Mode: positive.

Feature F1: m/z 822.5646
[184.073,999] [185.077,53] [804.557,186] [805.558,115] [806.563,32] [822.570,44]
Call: Likely the lipid PC 38:6;O (C46H80NO9P, [M+H]+). It comes off at 682 s.
Peak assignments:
- 822.570 = precursor
- 804.557 = C46H79NO8P+ loss of H2O
- 184.073 = C5H15NO4P+

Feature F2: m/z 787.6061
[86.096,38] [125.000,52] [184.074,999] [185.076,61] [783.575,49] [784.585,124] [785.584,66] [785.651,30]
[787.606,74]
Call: Ion formula C44H85NO8P+; adduct and structure open. Class: Glycerophospholipids. The selected precursor is its M+1 isotope peak. It comes off at 654 s.

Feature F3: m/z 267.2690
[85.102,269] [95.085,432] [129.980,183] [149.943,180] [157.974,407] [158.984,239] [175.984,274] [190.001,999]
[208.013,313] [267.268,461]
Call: Ion formula probably C18H35O+. Much of the strong signal is not assigned to this ion. It comes off at 648 s.

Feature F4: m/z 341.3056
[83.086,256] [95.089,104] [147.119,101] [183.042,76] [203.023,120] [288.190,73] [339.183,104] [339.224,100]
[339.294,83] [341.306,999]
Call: Ion formula probably C21H41O3+. It comes off at 648 s.

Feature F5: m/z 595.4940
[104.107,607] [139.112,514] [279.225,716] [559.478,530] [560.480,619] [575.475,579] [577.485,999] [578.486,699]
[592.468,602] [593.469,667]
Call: Mass differences fit H2O to 577.485. Fragments with one fitting formula: 139.112 C9H15O+, 104.107 C5H14NO+. Often a marker: 104.107 (choline); isomers are possible. It comes off at 681 s.

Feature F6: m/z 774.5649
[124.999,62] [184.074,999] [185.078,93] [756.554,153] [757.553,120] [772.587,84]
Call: Tentatively the lipid PC 34:2;O (C42H80NO9P, [M+H]+). A better scan would help confirm this. It comes off at 674 s.
Peak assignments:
- 756.554 = C42H79NO8P+ loss of H2O
- 184.074 = C5H15NO4P+
- 124.999 = C2H6O4P+

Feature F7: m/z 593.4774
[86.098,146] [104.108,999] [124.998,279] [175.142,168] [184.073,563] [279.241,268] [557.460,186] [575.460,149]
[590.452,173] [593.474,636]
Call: Fragments with one fitting formula: 104.108 C5H14NO+. Often a marker: 104.108 (choline); isomers are possible. It comes off at 668 s.

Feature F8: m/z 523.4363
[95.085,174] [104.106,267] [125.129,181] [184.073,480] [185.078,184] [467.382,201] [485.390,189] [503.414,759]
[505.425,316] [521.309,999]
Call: Mass differences fit H2O to 505.425. Fragments with one fitting formula: 104.106 C5H14NO+, 95.085 C7H11+. Often a marker: 104.106 (choline); isomers are possible. It comes off at 673 s.

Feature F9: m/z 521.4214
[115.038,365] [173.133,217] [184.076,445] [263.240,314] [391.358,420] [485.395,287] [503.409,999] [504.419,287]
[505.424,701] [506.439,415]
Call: Fragments with one fitting formula: 173.133 C13H17+. It comes off at 671 s.

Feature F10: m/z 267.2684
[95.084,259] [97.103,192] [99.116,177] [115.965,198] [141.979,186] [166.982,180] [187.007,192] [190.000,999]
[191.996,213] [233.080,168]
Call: Ion formula probably C18H35O+. A better scan would help confirm this. Much of the strong signal is not assigned to this ion. It comes off at 650 s.

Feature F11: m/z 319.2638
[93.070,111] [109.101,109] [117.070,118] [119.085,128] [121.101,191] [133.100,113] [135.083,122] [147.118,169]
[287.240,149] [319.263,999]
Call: Ion formula C21H35O2+; adduct and structure open. It comes off at 678 s.

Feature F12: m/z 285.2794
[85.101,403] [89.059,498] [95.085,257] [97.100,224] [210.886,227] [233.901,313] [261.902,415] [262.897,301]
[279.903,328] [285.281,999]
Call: Ion formula C18H37O2+; adduct and structure open. Much of the strong signal is not assigned to this ion. It comes off at 682 s.

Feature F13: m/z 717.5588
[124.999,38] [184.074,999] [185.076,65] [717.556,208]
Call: Ion formula probably C39H78N2O7P+. It comes off at 680 s.
Peak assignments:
- 717.556 = precursor
- 184.074 = C5H15NO4P+

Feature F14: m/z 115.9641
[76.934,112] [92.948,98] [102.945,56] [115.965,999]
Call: Likely inorganic or metal-containing ion. A better scan would help confirm this. It comes off at 670 s.

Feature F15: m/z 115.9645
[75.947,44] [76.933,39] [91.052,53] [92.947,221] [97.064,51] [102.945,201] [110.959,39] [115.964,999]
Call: Likely inorganic or metal-containing ion. It comes off at 668 s.

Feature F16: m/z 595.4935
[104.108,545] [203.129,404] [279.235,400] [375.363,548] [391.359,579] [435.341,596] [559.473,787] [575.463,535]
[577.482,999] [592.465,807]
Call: Ion formula probably C36H67O6+. It comes off at 678 s.

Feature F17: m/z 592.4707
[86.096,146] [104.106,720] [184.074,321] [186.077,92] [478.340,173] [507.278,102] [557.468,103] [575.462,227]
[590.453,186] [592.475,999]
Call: Fragments with one fitting formula: 86.096 C5H12N+. It comes off at 670 s.

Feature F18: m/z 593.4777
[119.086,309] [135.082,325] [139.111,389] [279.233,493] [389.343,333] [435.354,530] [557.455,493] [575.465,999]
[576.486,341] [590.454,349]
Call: Ion formula probably C36H65O6+. It comes off at 662 s.

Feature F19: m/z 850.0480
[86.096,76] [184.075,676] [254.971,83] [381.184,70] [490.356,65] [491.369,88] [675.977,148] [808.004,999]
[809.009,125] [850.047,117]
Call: Mass differences fit C3H6 to 808.004. Fragments with one fitting formula: 86.096 C5H12N+. It comes off at 651 s.

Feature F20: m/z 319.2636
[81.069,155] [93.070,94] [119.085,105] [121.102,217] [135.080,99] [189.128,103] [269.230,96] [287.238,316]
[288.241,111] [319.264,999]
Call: Tentatively the lipid FA 20:4 methyl ester (C21H34O2, [M+H]+). A better scan would help confirm this. It comes off at 679 s.
Peak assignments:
- 319.264 = precursor
- 287.238 = C20H31O+ loss of CH4O
- 189.128 = C13H17O+
- 121.102 = C9H13+
- 119.085 = C9H11+
- 93.070 = C7H9+
- 81.069 = C6H9+

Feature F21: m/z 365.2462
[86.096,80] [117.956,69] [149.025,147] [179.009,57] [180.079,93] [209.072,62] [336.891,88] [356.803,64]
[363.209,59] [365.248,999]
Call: Fragments with one fitting formula: 86.096 C5H12N+. Often a marker: 86.096 (leucine or isoleucine immonium); isomers are possible. It comes off at 668 s.

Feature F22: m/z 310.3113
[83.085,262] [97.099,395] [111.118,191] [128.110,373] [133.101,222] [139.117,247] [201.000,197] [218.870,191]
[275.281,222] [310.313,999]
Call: Fragments with one fitting formula: 83.085 C6H11+. It comes off at 653 s.

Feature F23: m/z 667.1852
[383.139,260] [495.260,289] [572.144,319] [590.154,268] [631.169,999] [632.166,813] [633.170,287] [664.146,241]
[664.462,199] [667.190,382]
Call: Ion formula probably C28H36NaO17+. A better scan would help confirm this. It comes off at 676 s.

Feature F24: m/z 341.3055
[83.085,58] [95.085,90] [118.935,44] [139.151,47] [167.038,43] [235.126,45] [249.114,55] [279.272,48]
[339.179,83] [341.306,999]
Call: Ion formula C21H41O3+; adduct and structure open. It comes off at 649 s.

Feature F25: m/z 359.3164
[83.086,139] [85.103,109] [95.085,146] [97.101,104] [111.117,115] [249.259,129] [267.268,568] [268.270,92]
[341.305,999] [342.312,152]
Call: Likely the lipid MG 18:0 (C21H42O4, [M+H]+). It comes off at 650 s.
Peak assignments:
- 341.305 = C21H41O3+ loss of H2O
- 267.268 = C18H35O+ loss of C3H8O3
- 249.259 = C18H33+
- 111.117 = C8H15+
- 97.101 = C7H13+
- 83.086 = C6H11+

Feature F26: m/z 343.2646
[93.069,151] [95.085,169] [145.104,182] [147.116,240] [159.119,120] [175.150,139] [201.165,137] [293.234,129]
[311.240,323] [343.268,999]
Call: Fragments with one fitting formula: 147.116 C11H15+, 95.085 C7H11+. It comes off at 667 s.

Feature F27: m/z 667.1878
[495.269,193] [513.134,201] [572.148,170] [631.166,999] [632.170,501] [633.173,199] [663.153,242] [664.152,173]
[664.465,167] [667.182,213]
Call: Ion formula probably C28H36NaO17+. A better scan would help confirm this. It comes off at 677 s.

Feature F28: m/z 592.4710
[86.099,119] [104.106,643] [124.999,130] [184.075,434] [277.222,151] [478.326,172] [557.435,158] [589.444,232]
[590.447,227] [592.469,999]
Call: Ion formula probably C32H67NO6P+. It comes off at 669 s.

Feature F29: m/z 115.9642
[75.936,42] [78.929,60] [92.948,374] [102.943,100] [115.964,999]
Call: Likely inorganic or metal-containing ion. It comes off at 672 s.

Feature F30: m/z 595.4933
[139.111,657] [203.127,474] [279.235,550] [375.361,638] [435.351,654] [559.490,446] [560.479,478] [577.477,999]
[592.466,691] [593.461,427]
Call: No annotation. It comes off at 677 s.

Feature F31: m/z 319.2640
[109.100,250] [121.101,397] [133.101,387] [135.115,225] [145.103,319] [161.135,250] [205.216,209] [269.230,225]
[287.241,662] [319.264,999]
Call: Ion formula C21H35O2+; adduct and structure open. Much of the strong signal is not assigned to this ion. It comes off at 681 s.

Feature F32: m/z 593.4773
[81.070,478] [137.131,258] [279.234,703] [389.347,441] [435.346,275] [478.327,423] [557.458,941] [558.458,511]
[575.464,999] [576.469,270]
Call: Ion formula probably C36H65O6+. It comes off at 661 s.

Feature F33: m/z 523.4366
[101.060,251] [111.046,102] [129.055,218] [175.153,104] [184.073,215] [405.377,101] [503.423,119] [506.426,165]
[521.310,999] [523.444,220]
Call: Ion formula probably C32H59O5+. A better scan would help confirm this. Much of the strong signal is not assigned to this ion. It comes off at 659 s.

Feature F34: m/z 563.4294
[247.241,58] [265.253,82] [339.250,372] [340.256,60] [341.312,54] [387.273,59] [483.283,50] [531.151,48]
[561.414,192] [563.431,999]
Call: Ion C32H60NaO6+, likely [M+Na]+ of C32H60O6; structure open. A better scan would help confirm this. It comes off at 650 s.
Peak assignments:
- 563.431 = precursor
- 387.273 = C19H40NaO6+
- 339.250 = C18H36NaO4+
- 265.253 = C18H33O+

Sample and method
Organism: Homo sapiens
Mass spectrometer: maXis 4G
Preparation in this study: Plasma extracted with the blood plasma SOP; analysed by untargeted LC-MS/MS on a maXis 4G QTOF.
Sample metadata: material: blood plasma; clinical group: healthy
Study: Nobel twin study blood plasma
MassIVE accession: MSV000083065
